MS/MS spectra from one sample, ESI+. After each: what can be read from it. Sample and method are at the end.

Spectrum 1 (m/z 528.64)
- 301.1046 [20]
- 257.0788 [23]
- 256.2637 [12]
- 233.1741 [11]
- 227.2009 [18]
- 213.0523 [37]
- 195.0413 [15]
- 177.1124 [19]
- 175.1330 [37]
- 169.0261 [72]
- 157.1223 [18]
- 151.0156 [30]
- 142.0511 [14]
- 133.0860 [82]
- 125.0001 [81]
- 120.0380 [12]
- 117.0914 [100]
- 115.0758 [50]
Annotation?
By mass alone: 142.0511 C6H8NO3+, 117.0914 C6H13O2+, 115.0758 C6H11O2+. Retention time: 36.0 min.

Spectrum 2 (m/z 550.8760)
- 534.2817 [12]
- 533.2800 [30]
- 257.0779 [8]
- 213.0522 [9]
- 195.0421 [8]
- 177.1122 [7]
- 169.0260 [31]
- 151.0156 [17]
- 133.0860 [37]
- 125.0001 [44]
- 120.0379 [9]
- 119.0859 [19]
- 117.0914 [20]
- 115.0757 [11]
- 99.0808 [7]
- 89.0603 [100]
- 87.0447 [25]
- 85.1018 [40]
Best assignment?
By mass alone: 119.0859 C9H11+, 117.0914 C6H13O2+, 89.0603 C4H9O2+, 87.0447 C4H7O2+, 85.1018 C6H13+. Often a marker: 89.0603 (polyethylene glycol unit); isomers are possible. Retention time: 36.0 min.

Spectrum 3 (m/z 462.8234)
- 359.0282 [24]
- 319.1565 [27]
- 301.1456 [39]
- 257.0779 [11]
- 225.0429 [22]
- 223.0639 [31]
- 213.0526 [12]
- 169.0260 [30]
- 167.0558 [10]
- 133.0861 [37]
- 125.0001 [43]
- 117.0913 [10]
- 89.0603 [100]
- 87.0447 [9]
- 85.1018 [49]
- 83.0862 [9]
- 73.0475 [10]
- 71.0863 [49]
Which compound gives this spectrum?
By mass alone: 117.0913 C6H13O2+, 89.0603 C4H9O2+, 85.1018 C6H13+, 83.0862 C6H11+, 71.0863 C5H11+. Often a marker: 89.0603 (polyethylene glycol unit); isomers are possible. Retention time: 36.1 min.

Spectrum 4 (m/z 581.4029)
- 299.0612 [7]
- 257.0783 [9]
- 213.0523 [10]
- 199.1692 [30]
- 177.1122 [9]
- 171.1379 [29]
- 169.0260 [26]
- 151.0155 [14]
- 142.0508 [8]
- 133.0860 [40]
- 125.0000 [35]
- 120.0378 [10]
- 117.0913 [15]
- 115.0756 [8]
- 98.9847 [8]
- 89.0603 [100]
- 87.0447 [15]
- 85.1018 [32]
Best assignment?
By mass alone: 142.0508 C6H8NO3+, 117.0913 C6H13O2+, 89.0603 C4H9O2+, 87.0447 C4H7O2+, 85.1018 C6H13+. Often a marker: 89.0603 (polyethylene glycol unit); isomers are possible. Retention time: 36.1 min.

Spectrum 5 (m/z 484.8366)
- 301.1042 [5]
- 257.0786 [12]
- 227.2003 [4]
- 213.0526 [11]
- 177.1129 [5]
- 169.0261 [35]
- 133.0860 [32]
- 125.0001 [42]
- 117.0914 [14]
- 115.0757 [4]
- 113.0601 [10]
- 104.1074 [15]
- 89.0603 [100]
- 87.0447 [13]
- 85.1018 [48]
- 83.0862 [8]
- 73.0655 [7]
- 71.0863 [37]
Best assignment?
By mass alone: 117.0914 C6H13O2+, 104.1074 C5H14NO+, 89.0603 C4H9O2+, 85.1018 C6H13+, 71.0863 C5H11+. Often a marker: 89.0603 (polyethylene glycol unit); isomers are possible. Retention time: 36.1 min.

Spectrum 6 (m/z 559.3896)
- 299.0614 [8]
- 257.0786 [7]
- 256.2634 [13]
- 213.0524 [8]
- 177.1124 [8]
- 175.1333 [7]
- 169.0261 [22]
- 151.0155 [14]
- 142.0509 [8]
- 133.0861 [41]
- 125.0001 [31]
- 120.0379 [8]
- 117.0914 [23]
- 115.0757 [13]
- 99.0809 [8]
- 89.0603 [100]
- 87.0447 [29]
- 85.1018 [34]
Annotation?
By mass alone: 117.0914 C6H13O2+, 115.0757 C6H11O2+, 89.0603 C4H9O2+, 87.0447 C4H7O2+, 85.1018 C6H13+. Often a marker: 89.0603 (polyethylene glycol unit); isomers are possible. Retention time: 36.1 min.

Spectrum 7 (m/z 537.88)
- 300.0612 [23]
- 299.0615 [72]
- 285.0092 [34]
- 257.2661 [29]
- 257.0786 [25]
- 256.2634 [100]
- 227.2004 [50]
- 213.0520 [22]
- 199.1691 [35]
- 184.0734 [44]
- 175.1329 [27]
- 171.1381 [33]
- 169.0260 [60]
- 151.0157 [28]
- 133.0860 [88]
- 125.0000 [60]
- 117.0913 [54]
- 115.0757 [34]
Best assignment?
By mass alone: 117.0913 C6H13O2+, 115.0757 C6H11O2+. Retention time: 36.1 min.

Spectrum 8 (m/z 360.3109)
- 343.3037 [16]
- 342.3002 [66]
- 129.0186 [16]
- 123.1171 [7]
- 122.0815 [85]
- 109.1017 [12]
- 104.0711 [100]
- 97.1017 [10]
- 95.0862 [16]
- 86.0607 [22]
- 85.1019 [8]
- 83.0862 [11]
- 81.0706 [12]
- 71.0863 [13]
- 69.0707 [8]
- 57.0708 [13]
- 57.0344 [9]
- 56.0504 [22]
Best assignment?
By mass alone: 122.0815 C4H12NO3+, 104.0711 C4H10NO2+, 95.0862 C7H11+, 86.0607 C4H8NO+, 57.0708 C4H9+. Retention time: 36.1 min.

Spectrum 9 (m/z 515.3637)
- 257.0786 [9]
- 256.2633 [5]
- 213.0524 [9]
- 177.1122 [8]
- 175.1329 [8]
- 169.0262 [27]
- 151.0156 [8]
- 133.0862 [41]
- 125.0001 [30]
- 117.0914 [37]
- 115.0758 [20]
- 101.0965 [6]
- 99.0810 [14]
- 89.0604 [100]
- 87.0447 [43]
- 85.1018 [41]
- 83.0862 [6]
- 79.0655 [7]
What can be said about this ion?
By mass alone: 117.0914 C6H13O2+, 115.0758 C6H11O2+, 89.0604 C4H9O2+, 87.0447 C4H7O2+, 85.1018 C6H13+. Often a marker: 89.0604 (polyethylene glycol unit); isomers are possible. Retention time: 36.1 min.

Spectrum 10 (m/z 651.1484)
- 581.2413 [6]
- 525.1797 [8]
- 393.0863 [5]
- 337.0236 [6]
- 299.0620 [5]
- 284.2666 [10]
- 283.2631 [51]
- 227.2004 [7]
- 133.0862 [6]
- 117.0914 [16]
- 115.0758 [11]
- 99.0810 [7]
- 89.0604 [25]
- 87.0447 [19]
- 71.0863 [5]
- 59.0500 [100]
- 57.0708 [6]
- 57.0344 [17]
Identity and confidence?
By mass alone: 117.0914 C6H13O2+, 115.0758 C6H11O2+, 89.0604 C4H9O2+, 87.0447 C4H7O2+, 59.0500 C3H7O+. Often a marker: 89.0604 (polyethylene glycol unit); isomers are possible. Retention time: 36.1 min.

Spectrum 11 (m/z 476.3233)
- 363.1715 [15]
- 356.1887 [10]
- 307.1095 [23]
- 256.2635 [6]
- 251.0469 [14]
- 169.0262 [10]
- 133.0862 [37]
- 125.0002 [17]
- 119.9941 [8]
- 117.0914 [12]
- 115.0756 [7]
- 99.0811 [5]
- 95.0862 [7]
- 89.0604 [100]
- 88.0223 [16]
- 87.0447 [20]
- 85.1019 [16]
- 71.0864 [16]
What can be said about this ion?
By mass alone: 117.0914 C6H13O2+, 89.0604 C4H9O2+, 87.0447 C4H7O2+, 85.1019 C6H13+, 71.0864 C5H11+. Often a marker: 89.0604 (polyethylene glycol unit); isomers are possible. Retention time: 36.1 min.

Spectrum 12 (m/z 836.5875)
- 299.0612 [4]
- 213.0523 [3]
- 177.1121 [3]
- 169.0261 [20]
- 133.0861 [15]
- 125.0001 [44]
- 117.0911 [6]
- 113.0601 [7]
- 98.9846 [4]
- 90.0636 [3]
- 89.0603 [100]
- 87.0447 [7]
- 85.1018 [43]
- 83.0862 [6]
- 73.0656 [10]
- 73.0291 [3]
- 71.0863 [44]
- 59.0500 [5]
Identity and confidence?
By mass alone: 89.0603 C4H9O2+, 87.0447 C4H7O2+, 85.1018 C6H13+, 73.0656 C4H9O+, 71.0863 C5H11+. Often a marker: 89.0603 (polyethylene glycol unit); isomers are possible. Retention time: 36.1 min.

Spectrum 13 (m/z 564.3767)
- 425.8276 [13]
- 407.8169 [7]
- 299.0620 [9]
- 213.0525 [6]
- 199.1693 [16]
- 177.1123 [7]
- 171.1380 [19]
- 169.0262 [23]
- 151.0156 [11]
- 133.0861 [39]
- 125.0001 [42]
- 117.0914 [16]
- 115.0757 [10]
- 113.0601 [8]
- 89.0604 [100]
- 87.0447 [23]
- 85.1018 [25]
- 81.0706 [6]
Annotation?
By mass alone: 117.0914 C6H13O2+, 115.0757 C6H11O2+, 89.0604 C4H9O2+, 87.0447 C4H7O2+, 85.1018 C6H13+. Often a marker: 89.0604 (polyethylene glycol unit); isomers are possible. Retention time: 36.1 min.

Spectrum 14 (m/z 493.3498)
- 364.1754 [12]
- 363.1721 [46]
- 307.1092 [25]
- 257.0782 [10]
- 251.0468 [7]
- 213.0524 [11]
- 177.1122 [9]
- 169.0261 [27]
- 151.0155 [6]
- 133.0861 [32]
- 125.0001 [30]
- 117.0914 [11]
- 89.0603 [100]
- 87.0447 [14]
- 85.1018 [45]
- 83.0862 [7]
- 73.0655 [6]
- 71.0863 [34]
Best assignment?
By mass alone: 117.0914 C6H13O2+, 89.0603 C4H9O2+, 87.0447 C4H7O2+, 85.1018 C6H13+, 71.0863 C5H11+. Often a marker: 89.0603 (polyethylene glycol unit); isomers are possible. Retention time: 36.1 min.

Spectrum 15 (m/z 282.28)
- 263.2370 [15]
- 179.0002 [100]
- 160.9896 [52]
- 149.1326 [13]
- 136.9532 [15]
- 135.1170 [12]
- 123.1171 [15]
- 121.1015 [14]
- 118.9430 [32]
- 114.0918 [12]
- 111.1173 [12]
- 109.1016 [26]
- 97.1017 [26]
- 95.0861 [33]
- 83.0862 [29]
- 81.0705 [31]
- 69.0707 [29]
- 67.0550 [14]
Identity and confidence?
By mass alone: 97.1017 C7H13+, 95.0861 C7H11+, 83.0862 C6H11+, 81.0705 C6H9+, 69.0707 C5H9+. Retention time: 36.2 min.

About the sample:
Source: Theonella swinhoei
Mass spectrometer: Q Exactive
Preparation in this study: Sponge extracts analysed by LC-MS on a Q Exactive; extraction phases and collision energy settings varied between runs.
Data set: Theonella swinhoei (white chemotype)
